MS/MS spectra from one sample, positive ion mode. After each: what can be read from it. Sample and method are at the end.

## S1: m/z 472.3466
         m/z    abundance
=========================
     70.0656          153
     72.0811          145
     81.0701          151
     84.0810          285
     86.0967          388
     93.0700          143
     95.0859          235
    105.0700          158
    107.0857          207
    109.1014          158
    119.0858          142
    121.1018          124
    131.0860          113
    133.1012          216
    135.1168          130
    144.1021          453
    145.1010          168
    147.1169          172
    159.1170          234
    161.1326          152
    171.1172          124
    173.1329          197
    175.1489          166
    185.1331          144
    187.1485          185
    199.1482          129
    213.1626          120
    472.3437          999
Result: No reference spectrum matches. Ranked ion formulas (unconfirmed): C26H50NO4S+, score 0.21. Low-mass fragments fit 173.1329 C13H17+, 159.1170 C12H15+, 147.1169 C11H15+, 133.1012 C10H13+, 107.0857 C8H11+, 95.0859 C7H11+, 86.0967 C5H12N+, 84.0810 C5H10N+. Possible markers: 86.0967 (leucine or isoleucine immonium), 84.0810 (lysine or pipecolate immonium). tR 3.5 min.

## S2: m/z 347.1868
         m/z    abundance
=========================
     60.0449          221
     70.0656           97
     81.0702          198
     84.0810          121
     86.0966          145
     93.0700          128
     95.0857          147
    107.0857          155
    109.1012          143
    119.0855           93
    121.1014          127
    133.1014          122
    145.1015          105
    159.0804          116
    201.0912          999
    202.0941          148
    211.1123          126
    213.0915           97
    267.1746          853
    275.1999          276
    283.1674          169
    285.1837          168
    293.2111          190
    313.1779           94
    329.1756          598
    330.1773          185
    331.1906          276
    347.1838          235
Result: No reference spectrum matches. Ranked ion formulas (unconfirmed): C21H23N4O+, score 0.70. The first would be C21H22N4O as [M+H]+. Assuming C21H23N4O+: assigned ions: 329.1756 C21H21N4+, 81.0702 C6H9+, 60.0449 C2H6NO+. Mass differences fit H2O to 329.1756. tR 3.4 min.

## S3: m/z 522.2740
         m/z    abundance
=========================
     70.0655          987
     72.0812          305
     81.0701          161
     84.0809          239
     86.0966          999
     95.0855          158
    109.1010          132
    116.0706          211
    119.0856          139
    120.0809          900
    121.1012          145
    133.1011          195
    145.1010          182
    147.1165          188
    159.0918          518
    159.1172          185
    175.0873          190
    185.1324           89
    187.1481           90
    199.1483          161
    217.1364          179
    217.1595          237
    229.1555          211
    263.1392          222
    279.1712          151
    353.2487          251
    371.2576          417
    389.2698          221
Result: Ion formula probably C28H36N5O5+. Estimated probability 0.71. tR 3.2 min.

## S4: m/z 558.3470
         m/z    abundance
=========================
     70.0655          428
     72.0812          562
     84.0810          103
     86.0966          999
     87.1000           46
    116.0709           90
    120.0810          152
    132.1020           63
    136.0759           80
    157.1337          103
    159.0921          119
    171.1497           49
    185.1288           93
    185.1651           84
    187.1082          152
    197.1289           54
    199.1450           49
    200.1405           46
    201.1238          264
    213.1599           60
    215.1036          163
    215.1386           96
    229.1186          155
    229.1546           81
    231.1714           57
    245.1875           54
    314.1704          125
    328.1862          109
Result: Ion C26H48N5O8+, likely [M+H]+ of C26H47N5O8; structure open. A better scan would help confirm this. Estimated probability 0.77. tR 2.8 min.

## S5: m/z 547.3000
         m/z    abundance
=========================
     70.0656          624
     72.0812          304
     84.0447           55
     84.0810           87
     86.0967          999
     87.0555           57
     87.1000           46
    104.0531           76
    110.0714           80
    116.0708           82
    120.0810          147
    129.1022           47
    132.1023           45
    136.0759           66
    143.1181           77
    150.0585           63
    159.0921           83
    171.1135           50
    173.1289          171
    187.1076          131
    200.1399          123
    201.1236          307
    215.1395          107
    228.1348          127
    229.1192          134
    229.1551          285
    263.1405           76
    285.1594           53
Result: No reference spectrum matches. Ranked ion formulas (unconfirmed): C29H43N2O8+, score 0.13. Low-mass fragments fit 116.0708 C5H10NO2+, 87.0555 C3H7N2O+, 86.0967 C5H12N+, 84.0810 C5H10N+, 84.0447 C4H6NO+, 72.0812 C4H10N+, 70.0656 C4H8N+. Possible markers: 86.0967 (leucine or isoleucine immonium), 70.0656 (proline immonium). tR 2.6 min.

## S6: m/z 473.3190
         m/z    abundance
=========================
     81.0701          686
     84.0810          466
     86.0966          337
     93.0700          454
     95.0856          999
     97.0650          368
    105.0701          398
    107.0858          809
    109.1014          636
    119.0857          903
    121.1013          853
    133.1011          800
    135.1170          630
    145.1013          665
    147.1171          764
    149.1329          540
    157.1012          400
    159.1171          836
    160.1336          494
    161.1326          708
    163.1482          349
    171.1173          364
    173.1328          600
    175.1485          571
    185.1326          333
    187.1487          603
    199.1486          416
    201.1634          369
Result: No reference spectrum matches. Formula: undetermined. Low-mass fragments fit 161.1326 C12H17+, 159.1171 C12H15+, 147.1171 C11H15+, 133.1011 C10H13+, 121.1013 C9H13+, 119.0857 C9H11+, 107.0858 C8H11+, 95.0856 C7H11+. tR 3.7 min.

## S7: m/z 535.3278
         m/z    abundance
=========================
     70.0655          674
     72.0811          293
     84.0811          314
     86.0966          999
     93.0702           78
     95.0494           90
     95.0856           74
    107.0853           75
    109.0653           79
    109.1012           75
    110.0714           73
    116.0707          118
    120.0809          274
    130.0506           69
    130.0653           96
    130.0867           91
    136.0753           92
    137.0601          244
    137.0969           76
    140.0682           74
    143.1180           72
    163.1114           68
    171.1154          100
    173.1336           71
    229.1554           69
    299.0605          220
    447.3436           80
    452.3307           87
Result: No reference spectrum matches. Formula: undetermined. Low-mass fragments fit 130.0867 C6H12NO2+, 130.0653 C9H8N+, 116.0707 C5H10NO2+, 109.0653 C7H9O+, 86.0966 C5H12N+, 84.0811 C5H10N+, 72.0811 C4H10N+, 70.0655 C4H8N+. Possible markers: 86.0966 (leucine or isoleucine immonium), 84.0811 (lysine or pipecolate immonium), 70.0655 (proline immonium). tR 3.3 min.

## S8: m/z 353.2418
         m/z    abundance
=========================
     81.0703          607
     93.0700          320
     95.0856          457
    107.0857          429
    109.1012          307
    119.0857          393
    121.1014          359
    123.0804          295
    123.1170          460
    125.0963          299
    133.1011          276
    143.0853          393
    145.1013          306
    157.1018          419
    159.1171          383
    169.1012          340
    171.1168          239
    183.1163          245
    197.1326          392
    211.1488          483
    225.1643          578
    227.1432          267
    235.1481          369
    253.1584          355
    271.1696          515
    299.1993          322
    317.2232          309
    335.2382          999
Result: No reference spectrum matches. Formula: undetermined. Low-mass fragments fit 159.1171 C12H15+, 143.0853 C11H11+, 123.1170 C9H15+, 121.1014 C9H13+, 119.0857 C9H11+, 107.0857 C8H11+, 95.0856 C7H11+, 81.0703 C6H9+. tR 3.7 min.

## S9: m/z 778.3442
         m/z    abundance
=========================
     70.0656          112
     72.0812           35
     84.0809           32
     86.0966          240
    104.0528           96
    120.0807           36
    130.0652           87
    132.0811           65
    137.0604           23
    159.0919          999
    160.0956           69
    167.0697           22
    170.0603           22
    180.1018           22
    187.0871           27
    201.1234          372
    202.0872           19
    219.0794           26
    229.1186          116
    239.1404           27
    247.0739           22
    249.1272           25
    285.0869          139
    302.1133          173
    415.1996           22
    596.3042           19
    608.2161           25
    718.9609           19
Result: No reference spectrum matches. Formula: undetermined. Low-mass fragments fit 159.0919 C10H11N2+, 132.0811 C9H10N+, 130.0652 C9H8N+, 86.0966 C5H12N+, 70.0656 C4H8N+. Possible markers: 159.0919 (tryptophan immonium), 86.0966 (leucine or isoleucine immonium). tR 3.3 min.

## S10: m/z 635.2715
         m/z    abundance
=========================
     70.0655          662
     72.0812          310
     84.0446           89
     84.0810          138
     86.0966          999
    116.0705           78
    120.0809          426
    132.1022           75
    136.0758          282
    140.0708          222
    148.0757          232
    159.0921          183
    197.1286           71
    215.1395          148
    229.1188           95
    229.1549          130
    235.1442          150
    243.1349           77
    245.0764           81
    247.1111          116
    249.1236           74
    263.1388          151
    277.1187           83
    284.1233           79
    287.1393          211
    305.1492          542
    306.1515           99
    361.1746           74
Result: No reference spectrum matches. Formula: undetermined. Low-mass fragments fit 159.0921 C10H11N2+, 116.0705 C5H10NO2+, 86.0966 C5H12N+, 84.0810 C5H10N+, 84.0446 C4H6NO+, 72.0812 C4H10N+, 70.0655 C4H8N+. Possible markers: 159.0921 (tryptophan immonium), 86.0966 (leucine or isoleucine immonium), 70.0655 (proline immonium). tR 2.9 min.

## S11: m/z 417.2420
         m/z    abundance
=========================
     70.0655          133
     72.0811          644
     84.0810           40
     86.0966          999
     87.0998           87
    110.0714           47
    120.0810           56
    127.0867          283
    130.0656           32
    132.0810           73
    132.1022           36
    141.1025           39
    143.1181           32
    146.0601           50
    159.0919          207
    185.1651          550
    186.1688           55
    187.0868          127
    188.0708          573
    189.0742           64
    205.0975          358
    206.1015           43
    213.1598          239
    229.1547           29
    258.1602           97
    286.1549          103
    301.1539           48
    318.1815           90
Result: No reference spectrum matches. Formula: undetermined. Low-mass fragments fit 159.0919 C10H11N2+, 132.0810 C9H10N+, 86.0966 C5H12N+, 72.0811 C4H10N+, 70.0655 C4H8N+. Possible markers: 159.0919 (tryptophan immonium), 86.0966 (leucine or isoleucine immonium). tR 2.8 min.

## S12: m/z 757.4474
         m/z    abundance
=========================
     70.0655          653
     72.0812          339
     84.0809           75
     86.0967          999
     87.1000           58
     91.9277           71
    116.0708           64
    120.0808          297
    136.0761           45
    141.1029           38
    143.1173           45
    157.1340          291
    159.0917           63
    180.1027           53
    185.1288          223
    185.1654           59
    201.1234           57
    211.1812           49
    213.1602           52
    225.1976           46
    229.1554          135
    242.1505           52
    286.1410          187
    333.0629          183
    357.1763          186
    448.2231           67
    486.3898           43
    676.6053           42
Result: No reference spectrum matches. Formula: undetermined. Low-mass fragments fit 159.0917 C10H11N2+, 157.1340 C8H17N2O+, 116.0708 C5H10NO2+, 86.0967 C5H12N+, 84.0809 C5H10N+, 72.0812 C4H10N+, 70.0655 C4H8N+. Possible markers: 86.0967 (leucine or isoleucine immonium), 70.0655 (proline immonium). tR 3.1 min.

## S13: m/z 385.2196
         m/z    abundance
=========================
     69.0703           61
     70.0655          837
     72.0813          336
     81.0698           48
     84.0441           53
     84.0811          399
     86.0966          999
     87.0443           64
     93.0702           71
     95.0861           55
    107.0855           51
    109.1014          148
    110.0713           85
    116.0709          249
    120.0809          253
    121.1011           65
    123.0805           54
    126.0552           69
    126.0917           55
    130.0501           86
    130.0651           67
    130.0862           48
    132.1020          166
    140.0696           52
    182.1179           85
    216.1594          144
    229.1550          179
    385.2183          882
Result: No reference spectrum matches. Formula: undetermined. Low-mass fragments fit 130.0501 C5H8NO3+, 116.0709 C5H10NO2+, 109.1014 C8H13+, 93.0702 C7H9+, 86.0966 C5H12N+, 84.0811 C5H10N+, 72.0813 C4H10N+, 70.0655 C4H8N+. Possible markers: 86.0966 (leucine or isoleucine immonium), 84.0811 (lysine or pipecolate immonium), 70.0655 (proline immonium). tR 3.0 min.

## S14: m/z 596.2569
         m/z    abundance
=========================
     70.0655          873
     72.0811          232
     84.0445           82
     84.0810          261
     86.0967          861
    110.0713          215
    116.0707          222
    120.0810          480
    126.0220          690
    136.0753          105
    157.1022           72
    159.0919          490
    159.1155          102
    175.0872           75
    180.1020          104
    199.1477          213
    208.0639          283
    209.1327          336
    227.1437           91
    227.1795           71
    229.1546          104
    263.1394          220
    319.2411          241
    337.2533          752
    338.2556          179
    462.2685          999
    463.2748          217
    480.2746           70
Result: Tentatively 3-Sulfocholyltaurine, CC(CCC(=O)NCCS(=O)(=O)O)C1CCC2C3C(O)CC4CC(OS(=O)(=O)O)CCC4(C)C3CC(O)C12C or a related isomer (C26H45NO10S2, [M+H]+). Likely class: Steroids and steroid derivatives. Estimated probability 0.51. tR 3.2 min.
Candidates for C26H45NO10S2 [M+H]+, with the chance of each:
13% 3-Sulfocholyltaurine, CC(CCC(=O)NCCS(=O)(=O)O)C1CCC2C3C(O)CC4CC(OS(=O)(=O)O)CCC4(C)C3CC(O)C12C
7% CC(CCC(=O)NCCS(=O)(=O)O)C1CCC2C3C(OS(=O)(=O)O)CC4CC(O)CCC4(C)C3CC(O)C12C
3% CC(CCC(=O)NCCS(=O)(=O)O)C1CCC2C3C(OS(=O)(=O)O)C(O)C4CC(O)CCC4(C)C3CCC12C
77% other

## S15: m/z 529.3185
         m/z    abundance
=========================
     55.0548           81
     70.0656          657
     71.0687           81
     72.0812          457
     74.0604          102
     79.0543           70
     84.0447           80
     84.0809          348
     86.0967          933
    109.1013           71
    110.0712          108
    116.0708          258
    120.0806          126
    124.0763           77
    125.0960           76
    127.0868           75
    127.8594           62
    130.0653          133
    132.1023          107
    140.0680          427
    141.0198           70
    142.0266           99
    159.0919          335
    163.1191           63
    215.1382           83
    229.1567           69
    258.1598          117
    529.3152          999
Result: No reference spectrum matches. Formula: undetermined. Low-mass fragments fit 159.0919 C10H11N2+, 130.0653 C9H8N+, 116.0708 C5H10NO2+, 86.0967 C5H12N+, 84.0809 C5H10N+, 74.0604 C3H8NO+, 72.0812 C4H10N+, 70.0656 C4H8N+. Possible markers: 159.0919 (tryptophan immonium), 86.0967 (leucine or isoleucine immonium), 84.0809 (lysine or pipecolate immonium). tR 3.3 min.

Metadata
Organism or sample type: Mus musculus
MS platform: Q Exactive
Sample metadata: strain: C57BL/6N; material: feces; method: C18 UHPLC, Q Exactive, positive mode
Data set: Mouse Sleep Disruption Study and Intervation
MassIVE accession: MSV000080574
